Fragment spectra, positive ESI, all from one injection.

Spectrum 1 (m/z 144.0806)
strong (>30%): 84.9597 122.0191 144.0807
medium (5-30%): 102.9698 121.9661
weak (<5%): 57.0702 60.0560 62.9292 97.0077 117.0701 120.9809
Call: Ion formula C10H10N+; adduct and structure open. A better scan would help confirm this. Elutes at 1.2 min.

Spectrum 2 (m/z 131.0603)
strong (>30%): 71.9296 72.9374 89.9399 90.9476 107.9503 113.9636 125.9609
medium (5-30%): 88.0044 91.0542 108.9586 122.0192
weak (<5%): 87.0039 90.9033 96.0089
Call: Best ion formula, uncertain: C8H7N2+. May be an in-source fragment. Much of the strong signal is not assigned to this ion. Elutes at 1.2 min.

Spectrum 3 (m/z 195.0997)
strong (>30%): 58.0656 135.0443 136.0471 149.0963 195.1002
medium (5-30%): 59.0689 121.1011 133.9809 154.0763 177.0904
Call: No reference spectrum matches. No confident formula. Fragments with one fitting formula: 121.1011 C9H13+, 58.0656 C3H8N+. Elutes at 1.3 min.

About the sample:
Source given for the study: environmental samples
Acquired on: Q Exactive
Method: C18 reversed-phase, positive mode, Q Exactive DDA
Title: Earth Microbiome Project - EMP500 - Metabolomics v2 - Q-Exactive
